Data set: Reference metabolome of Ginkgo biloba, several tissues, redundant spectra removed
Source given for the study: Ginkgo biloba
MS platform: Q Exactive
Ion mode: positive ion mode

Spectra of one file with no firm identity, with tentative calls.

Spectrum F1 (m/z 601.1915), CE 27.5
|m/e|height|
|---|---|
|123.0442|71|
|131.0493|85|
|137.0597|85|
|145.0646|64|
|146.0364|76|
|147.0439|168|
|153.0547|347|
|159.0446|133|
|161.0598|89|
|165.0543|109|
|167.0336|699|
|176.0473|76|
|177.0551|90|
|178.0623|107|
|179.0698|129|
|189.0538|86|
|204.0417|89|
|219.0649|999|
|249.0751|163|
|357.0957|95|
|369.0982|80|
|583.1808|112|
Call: Ion formula probably C30H33O13+. Estimated probability 0.74.
Annotated peaks: 583.1808 C30H31O12+ loss of H2O; 369.0982 C20H17O7+; 249.0751 C13H13O5+; 219.0649 C12H11O4+; 179.0698 C10H11O3+; 178.0623 C10H10O3+•; 177.0551 C10H9O3+; 167.0336 C8H7O4+; 165.0543 C9H9O3+; 161.0598 C10H9O2+; 159.0446 C10H7O2+; 153.0547 C8H9O3+; 147.0439 C9H7O2+; 145.0646 C10H9O+; 137.0597 C8H9O2+; 131.0493 C9H7O+; 123.0442 C7H7O2+

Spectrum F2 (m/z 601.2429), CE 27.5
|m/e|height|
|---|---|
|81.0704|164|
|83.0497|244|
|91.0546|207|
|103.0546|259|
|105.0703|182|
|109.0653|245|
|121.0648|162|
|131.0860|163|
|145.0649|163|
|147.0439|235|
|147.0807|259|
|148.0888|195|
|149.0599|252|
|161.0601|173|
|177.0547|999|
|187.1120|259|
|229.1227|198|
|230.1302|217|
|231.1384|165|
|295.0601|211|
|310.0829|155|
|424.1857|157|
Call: Ranked ion formulas (unconfirmed): C35H37O9+, score 0.81. Top candidate: [M+H]+ of C35H36O9. Assuming C35H37O9+: main product ions: 295.0601 C17H11O5+, 231.1384 C15H19O2+, 229.1227 C15H17O2+, 187.1120 C13H15O+, 177.0547 C10H9O3+, 161.0601 C10H9O2+, 149.0599 C9H9O2+, 147.0807 C10H11O+, 147.0439 C9H7O2+, 145.0649 C10H9O+, 131.0860 C10H11+, 121.0648 C8H9O+, 109.0653 C7H9O+, 105.0703 C8H9+, 103.0546 C8H7+, 91.0546 C7H7+, 83.0497 C5H7O+, 81.0704 C6H9+.

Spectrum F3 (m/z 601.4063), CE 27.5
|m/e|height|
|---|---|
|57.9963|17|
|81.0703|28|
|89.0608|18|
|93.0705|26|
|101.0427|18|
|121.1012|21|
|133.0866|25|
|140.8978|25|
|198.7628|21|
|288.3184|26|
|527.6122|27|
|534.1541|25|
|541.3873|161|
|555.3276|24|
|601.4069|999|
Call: Neutral losses: C2H4O2 to 541.3873. By mass alone: 133.0866 C6H13O3+, 121.1012 C9H13+, 93.0705 C7H9+, 81.0703 C6H9+. Commonly read as 133.0866 (polyethylene glycol unit), though other structures fit. Ranked ion formulas (unconfirmed): C29H62O10P+, score 0.24.

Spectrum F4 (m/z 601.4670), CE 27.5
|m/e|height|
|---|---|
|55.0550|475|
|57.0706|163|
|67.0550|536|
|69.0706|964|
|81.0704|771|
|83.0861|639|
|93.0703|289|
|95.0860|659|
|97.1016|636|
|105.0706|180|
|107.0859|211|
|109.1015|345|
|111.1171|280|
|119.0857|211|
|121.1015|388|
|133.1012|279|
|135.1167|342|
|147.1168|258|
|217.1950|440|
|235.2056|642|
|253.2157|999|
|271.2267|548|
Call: By mass alone: 147.1168 C11H15+, 135.1167 C10H15+, 133.1012 C10H13+, 121.1015 C9H13+, 119.0857 C9H11+, 111.1171 C8H15+, 109.1015 C8H13+, 107.0859 C8H11+, 97.1016 C7H13+, 95.0860 C7H11+, 93.0703 C7H9+, 83.0861 C6H11+, 81.0704 C6H9+.

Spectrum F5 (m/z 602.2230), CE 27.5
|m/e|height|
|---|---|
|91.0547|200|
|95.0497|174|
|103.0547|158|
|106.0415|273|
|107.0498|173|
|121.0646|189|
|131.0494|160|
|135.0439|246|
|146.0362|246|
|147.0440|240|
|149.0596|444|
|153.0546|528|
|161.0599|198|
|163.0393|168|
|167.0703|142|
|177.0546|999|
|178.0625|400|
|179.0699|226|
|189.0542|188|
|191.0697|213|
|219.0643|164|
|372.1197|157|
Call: Ion formula probably C30H36NO12+. Estimated probability 0.81.
Annotated peaks: 372.1197 C20H20O7+•; 191.0697 C11H11O3+; 189.0542 C11H9O3+; 179.0699 C10H11O3+; 178.0625 C10H10O3+•; 177.0546 C10H9O3+; 167.0703 C9H11O3+; 163.0393 C9H7O3+; 161.0599 C10H9O2+; 153.0546 C8H9O3+; 149.0596 C9H9O2+; 147.0440 C9H7O2+; 146.0362 C9H6O2+•; 135.0439 C8H7O2+; 131.0494 C9H7O+; 121.0646 C8H9O+; 107.0498 C7H7O+; 106.0415 C7H6O+•; 103.0547 C8H7+; 95.0497 C6H7O+; 91.0547 C7H7+

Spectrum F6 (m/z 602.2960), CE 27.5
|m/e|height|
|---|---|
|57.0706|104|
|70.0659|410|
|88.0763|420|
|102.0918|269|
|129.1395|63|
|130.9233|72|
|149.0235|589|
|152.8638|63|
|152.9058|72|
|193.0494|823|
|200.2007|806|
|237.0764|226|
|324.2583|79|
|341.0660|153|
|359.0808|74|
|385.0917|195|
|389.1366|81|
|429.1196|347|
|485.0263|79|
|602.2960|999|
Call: Ranked ion formulas (unconfirmed): C32H44NO10+, score 0.70. Assuming C32H44NO10+: fragments: 429.1196 C22H21O9+, 385.0917 C20H17O8+, 341.0660 C18H13O7+, 237.0764 C12H13O5+, 200.2007 C12H26NO+, 193.0494 C10H9O4+, 149.0235 C8H5O3+, 57.0706 C4H9+.

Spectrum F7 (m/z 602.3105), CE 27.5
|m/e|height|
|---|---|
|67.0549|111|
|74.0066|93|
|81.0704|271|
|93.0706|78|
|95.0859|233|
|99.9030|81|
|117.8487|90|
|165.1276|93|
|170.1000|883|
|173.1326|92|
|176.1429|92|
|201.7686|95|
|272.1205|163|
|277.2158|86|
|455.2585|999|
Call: By mass alone: 173.1326 C13H17+, 165.1276 C11H17O+, 95.0859 C7H11+, 81.0704 C6H9+.

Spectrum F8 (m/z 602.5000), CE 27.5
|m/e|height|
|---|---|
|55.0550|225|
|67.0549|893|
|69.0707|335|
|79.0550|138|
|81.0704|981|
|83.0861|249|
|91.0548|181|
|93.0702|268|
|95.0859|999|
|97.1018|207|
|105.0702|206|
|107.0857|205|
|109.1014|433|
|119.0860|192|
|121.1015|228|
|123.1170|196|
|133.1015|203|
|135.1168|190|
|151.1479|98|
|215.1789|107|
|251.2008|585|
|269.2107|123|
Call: Ion C34H68NO7+, likely [M+NH4]+ of C34H64O7; structure open. Estimated probability 0.85.
Annotated peaks: 269.2107 C16H29O3+; 251.2008 C16H27O2+; 215.1789 C16H23+; 151.1479 C11H19+; 135.1168 C10H15+; 133.1015 C10H13+; 123.1170 C9H15+; 121.1015 C9H13+; 119.0860 C9H11+; 109.1014 C8H13+; 107.0857 C8H11+; 105.0702 C8H9+; 97.1018 C7H13+; 95.0859 C7H11+; 93.0702 C7H9+; 91.0548 C7H7+; 83.0861 C6H11+; 81.0704 C6H9+; 79.0550 C6H7+; 69.0707 C5H9+; 67.0549 C5H7+; 55.0550 C4H7+
